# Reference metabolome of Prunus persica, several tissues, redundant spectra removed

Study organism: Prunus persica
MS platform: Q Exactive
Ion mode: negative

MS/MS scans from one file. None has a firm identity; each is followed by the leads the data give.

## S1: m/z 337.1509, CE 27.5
59.014:100[C2H3O2-] 71.014:4[C3H3O2-] 93.035:4 101.024:4 115.040:4[C5H7O3-] 139.040:10[C7H7O3-] 277.130:7[C12H21O7- loss of C2H4O2]
Tentative composition C14H25O9-. Estimated probability 0.89.

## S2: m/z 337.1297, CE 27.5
132.058:4 133.066:100[C9H9O-]
C17H21O7-; most likely C17H22O7 as [M-H]-. No structure assigned. Estimated probability 0.71.
Possible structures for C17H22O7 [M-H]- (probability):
- C=CCc1ccc(OC2OC(COC(C)=O)C(O)C(O)C2O)cc1 (39%)
- none of these (61%)

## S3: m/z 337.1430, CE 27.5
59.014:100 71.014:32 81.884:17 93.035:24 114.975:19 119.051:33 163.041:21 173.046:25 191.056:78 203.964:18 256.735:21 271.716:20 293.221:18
Low-mass fragments fit 173.046 C7H9O5-, 93.035 C6H5O-, 71.014 C3H3O2-, 59.014 C2H3O2-. Often a marker: 93.035 (phenolate); isomers are possible. Candidate ion formulas, none certain: C14H26O7P- 0.37. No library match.

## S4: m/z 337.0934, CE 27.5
59.014:3 67.019:6[C4H3O-] 85.030:8[C4H5O2-] 87.009:10[C3H3O3-] 93.035:38[C6H5O-] 111.045:5[C6H7O2-] 119.050:15[C8H7O-] 163.040:11[C9H7O3-] 173.046:13[C7H9O5-] 191.056:100[C7H11O6-] 337.093:4[C16H17O8- (precursor)]
[M-H]- of C16H18O8; best candidate, uncertain: O=C(C=Cc1ccc(O)cc1)OC1CC(O)(C(=O)O)CC(O)C1O. Class: Organooxygen compounds. Estimated probability 0.60.
Possible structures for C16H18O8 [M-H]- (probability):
- O=C(C=Cc1ccc(O)cc1)OC1CC(O)(C(=O)O)CC(O)C1O (60%)
- O=C(C=Cc1ccc(O)cc1)OC1(C(=O)O)CC(O)C(O)C(O)C1 (8%)
- 4-P-Coumaroylquinic acid, O=C(C=Cc1ccc(O)cc1)OC1C(O)CC(O)(C(=O)O)CC1O (3%)
- none of these (29%)

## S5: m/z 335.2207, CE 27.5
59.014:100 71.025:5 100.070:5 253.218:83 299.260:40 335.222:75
Low-mass fragments fit 71.025 C2H3N2O-, 59.014 C2H3O2-. Formula: undetermined. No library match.

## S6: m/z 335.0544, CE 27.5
59.014:26[C2H3O2-] 68.996:10 71.014:10[C3H3O2-] 82.954:3 85.030:6[C4H5O2-] 89.025:6[C3H5O3-] 93.035:92[C6H5O-] 101.024:6[C4H5O3-] 112.986:9 113.025:5[C5H5O3-] 113.061:3 137.024:100[C7H5O3-] 299.079:3
Tentative composition C13H16ClO8-. Estimated probability 0.79.

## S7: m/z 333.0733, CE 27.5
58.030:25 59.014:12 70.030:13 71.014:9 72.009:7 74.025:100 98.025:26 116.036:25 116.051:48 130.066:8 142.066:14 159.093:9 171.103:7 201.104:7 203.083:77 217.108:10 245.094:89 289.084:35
Precursor loses CO2 to 289.084. Low-mass fragments fit 171.103 C9H15O3-, 159.093 C10H11N2-, 142.066 C10H8N-, 130.066 C9H8N-, 116.051 C8H6N-, 116.036 C4H6NO3-, 98.025 C4H4NO2-, 74.025 C2H4NO2-, 72.009 C2H2NO2-, 71.014 C3H3O2-, 70.030 C3H4NO-, 59.014 C2H3O2-, 58.030 C2H4NO-. Often a marker: 74.025 (glycinate); isomers are possible. Candidate ion formulas, none certain: C15H13N2O7- 0.34. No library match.

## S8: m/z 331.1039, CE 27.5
110.001:6 125.025:7[C6H5O3-] 137.996:8 139.003:2 152.012:2 153.020:100[C7H5O4-] 154.027:2 167.035:6[C8H7O4-] 168.043:32[C8H8O4-•] 169.051:4 331.104:3[C14H19O9- (precursor)]
Tentatively Koaburaside, COc1cc(OC2OC(CO)C(O)C(O)C2O)cc(OC)c1O or a related isomer (C14H20O9, [M-H]-). Class: Organooxygen compounds. Estimated probability 0.52.
Possible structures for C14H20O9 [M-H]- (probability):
- Koaburaside, COc1cc(OC2OC(CO)C(O)C(O)C2O)cc(OC)c1O (41%)
- Leonuriside A, COc1cc(O)cc(OC)c1OC1OC(CO)C(O)C(O)C1O (7%)
- none of these (52%)

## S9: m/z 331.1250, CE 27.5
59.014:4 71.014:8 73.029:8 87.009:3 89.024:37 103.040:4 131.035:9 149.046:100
Low-mass fragments fit 149.046 C5H9O5-, 131.035 C5H7O4-, 89.024 C3H5O3-, 73.029 C3H5O2-, 71.014 C3H3O2-. Often a marker: 89.024 (lactate); isomers are possible. Formula: undetermined. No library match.

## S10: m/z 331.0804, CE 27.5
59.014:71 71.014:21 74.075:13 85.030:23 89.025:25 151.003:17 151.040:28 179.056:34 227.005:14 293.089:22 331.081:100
Candidate ion formulas, none certain: C10H20O10P- 0.53. Under C10H20O10P-: assigned ions: 179.056 C6H11O6-, 151.040 C8H7O3-, 89.025 C3H5O3-, 85.030 C4H5O2-, 71.014 C3H3O2-, 59.014 C2H3O2-. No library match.

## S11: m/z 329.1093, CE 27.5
57.035:7[C3H5O-] 59.014:18[C2H3O2-] 71.014:100[C3H3O2-] 72.993:36[C2HO3-] 85.030:5[C4H5O2-] 87.009:61[C3H3O3-] 89.025:6[C3H5O3-] 101.061:7[C5H9O2-] 115.004:23[C4H3O4-] 122.038:5 123.046:2 129.019:10[C5H5O4-] 133.015:5[C4H5O5-] 147.030:77[C5H7O5-] 147.066:18[C6H11O4-] 149.046:11[C5H9O5-] 167.035:2 181.072:7[C6H13O6-]
Tentative composition C11H21O11-. Estimated probability 0.66.

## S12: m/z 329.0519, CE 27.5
59.014:5[C2H3O2-] 65.040:3 71.014:3 89.024:3 91.019:15 109.030:8[C6H5O2-] 135.009:11 149.046:5[C5H9O5-] 153.020:5[C7H5O4-] 178.999:100 197.010:92[C8H5O6-]
Tentative composition C13H13O10-. Estimated probability 0.86.

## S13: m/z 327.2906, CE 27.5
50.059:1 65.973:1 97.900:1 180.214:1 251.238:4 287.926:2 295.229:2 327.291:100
Composition C20H39O3-; not identified further.

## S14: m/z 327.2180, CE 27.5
83.050:10[C5H7O-] 97.066:11[C6H9O-] 125.097:35[C8H13O-] 137.097:36[C9H13O-] 155.108:9[C9H15O2-] 171.103:100[C9H15O3-] 173.118:35[C9H17O3-] 195.832:6 249.148:6 291.197:13[C18H27O3- loss of 2 H2O] 327.219:22[C18H31O5- (precursor)]
Tentatively the lipid FA 18:2;O3 (C18H32O5, [M-H]-). Estimated probability 0.53.

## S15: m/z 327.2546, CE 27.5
79.908:2 98.008:2 265.254:84[C18H33O- loss of CH2O3] 309.244:30[C19H33O3- loss of H2O] 327.255:100[C19H35O4- (precursor)]
C19H35O4-; most likely C19H36O4 as [M-H]-. No structure assigned. Class: Fatty Acyls. Estimated probability 0.89.
Possible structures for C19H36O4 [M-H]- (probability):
- Nonadecandioic acid, O=C(O)CCCCCCCCCCCCCCCCCC(=O)O (48%)
- none of these (52%)

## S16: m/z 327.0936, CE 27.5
59.014:50[C2H3O2-] 71.014:22[C3H3O2-] 72.993:9[C2HO3-] 73.029:30[C3H5O2-] 75.009:28[C2H3O3-] 85.030:24[C4H5O2-] 87.009:40[C3H3O3-] 89.024:23[C3H5O3-] 101.024:12[C4H5O3-] 111.009:9[C5H3O3-] 135.030:38[C4H7O5-] 145.062:27 172.994:29[C2H5O9-] 191.056:100[C7H11O6-] 210.950:12 266.940:20 284.950:20 327.094:56[C11H19O11- (precursor)]
Tentative composition C11H19O11-. Estimated probability 0.63.

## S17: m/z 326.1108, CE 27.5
59.014:26[C2H3O2-] 60.017:3 61.988:8 107.036:3 134.047:100[C5H4N5- deprotonated adenine] 266.089:2
Likely Adenosine, Nc1ncnc2c1ncn2C1OC(CO)C(O)C1O (C10H13N5O4, [M+CH3COO]-). Class: Purine nucleosides. Estimated probability 0.71.
Possible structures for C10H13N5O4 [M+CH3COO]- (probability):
- Adenosine, Nc1ncnc2c1ncn2C1OC(CO)C(O)C1O (71%)
- none of these (29%)

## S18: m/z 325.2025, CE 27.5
59.014:47[C2H3O2-] 71.014:15[C3H3O2-] 92.108:13 102.979:7 111.082:33[C7H11O-] 121.030:9[C7H5O2-] 127.077:9[C7H11O2-] 127.112:8[C8H15O-] 155.109:8[C9H15O2-] 171.103:62[C9H15O3-] 185.119:57[C10H17O3-] 197.119:17[C11H17O3-] 201.113:46[C10H17O4-] 209.118:33[C12H17O3-] 266.187:8 289.182:12[C18H25O3- loss of 2 H2O] 307.192:40[C18H27O4- loss of H2O] 325.203:100[C18H29O5- (precursor)]
Tentatively the lipid FA 18:3;O3 (C18H30O5, [M-H]-). Estimated probability 0.58.

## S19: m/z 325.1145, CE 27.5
57.035:18[C3H5O-] 59.014:100[C2H3O2-] 71.014:43[C3H3O2-] 73.029:7[C3H5O2-] 85.030:9[C4H5O2-] 89.024:39[C3H5O3-] 99.009:5[C4H3O3-] 99.045:12[C5H7O2-] 101.024:27[C4H5O3-] 113.025:12[C5H5O3-] 119.035:9[C4H7O4-] 142.999:10[C5H3O5-] 143.035:4 161.046:9[C6H9O5-] 163.061:11[C6H11O5-] 179.057:5[C6H11O6-] 181.072:38[C6H13O6-] 325.116:7[C12H21O10- (precursor)]
Tentatively CC1OC(OC2OC(CO)C(O)C(O)C2O)C(O)C(O)C1O or a related isomer (C12H22O10, [M-H]-). Class: Organooxygen compounds. Estimated probability 0.51.
Possible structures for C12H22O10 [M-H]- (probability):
- CC1OC(OC2OC(CO)C(O)C(O)C2O)C(O)C(O)C1O (34%)
- OCC1OC(OC2C(CO)OCC(O)C2O)C(O)C(O)C1O (4%)
- beta-Glcp-(1->3)-Fucp, CC1OC(O)C(O)C(OC2OC(CO)C(O)C(O)C2O)C1O (4%)
- none of these (58%)

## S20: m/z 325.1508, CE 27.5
59.014:100[C2H3O2-] 71.014:4 85.030:2 101.024:4[C4H5O3-] 119.050:2 161.046:3 265.130:10[C11H21O7- loss of C2H4O2]
C13H25O9-; most likely C11H22O7 as [M+CH3COO]-. No structure assigned. Estimated probability 0.86.

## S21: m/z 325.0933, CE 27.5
59.014:8[C2H3O2-] 71.014:4[C3H3O2-] 89.025:3 117.035:27[C8H5O-] 119.050:6[C8H7O-] 145.030:100[C9H5O2-] 163.040:6[C9H7O3-] 325.093:5[C15H17O8- (precursor)]
Tentatively O=C(C=Cc1ccc(O)cc1)OC1C(O)OC(CO)C(O)C1O or a related isomer (C15H18O8, [M-H]-). Class: Cinnamic acids and derivatives. Estimated probability 0.52.
Possible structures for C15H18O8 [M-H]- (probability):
- O=C(C=Cc1ccc(O)cc1)OC1C(O)OC(CO)C(O)C1O (22%)
- O=C(C=Cc1ccc(O)cc1)OC1C(CO)OC(O)C(O)C1O (3%)
- none of these (75%)

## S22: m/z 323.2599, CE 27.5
59.014:35[C2H3O2-] 80.046:16 84.025:13 182.888:15 255.233:35[C16H31O2- loss of C4H4O] 279.269:100[C19H35O- loss of CO2] 323.259:68[C20H35O3- (precursor)]
Tentative composition C20H35O3-. Estimated probability 0.51.

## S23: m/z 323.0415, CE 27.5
55.019:7[C3H3O-] 59.014:9[C2H3O2-] 69.035:82[C4H5O-] 93.035:78[C6H5O-] 97.030:16[C5H5O2-] 99.009:21[C4H3O3-] 119.050:3 137.025:100[C7H5O3-] 141.020:7[C6H5O4-] 163.040:3 185.009:33[C7H5O6-]
Tentative composition C14H11O9-. Estimated probability 0.51.

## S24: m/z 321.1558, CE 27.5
59.014:100[C2H3O2-] 71.014:3 87.009:4 100.988:3 121.030:2 127.999:3
C14H25O8-; most likely C14H26O8 as [M-H]-. No structure assigned. Estimated probability 0.71.

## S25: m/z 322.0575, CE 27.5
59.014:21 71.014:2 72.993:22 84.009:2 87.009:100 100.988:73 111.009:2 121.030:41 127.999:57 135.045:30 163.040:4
Candidate ion formulas, none certain: C14H12NO8- 0.56. The first would be C14H13NO8 as [M-H]-. Under C14H12NO8-: fragments: 163.040 C9H7O3-, 135.045 C8H7O2-, 127.999 C4H2NO4-, 121.030 C7H5O2-, 100.988 C3HO4-, 87.009 C3H3O3-, 72.993 C2HO3-, 59.014 C2H3O2-. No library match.
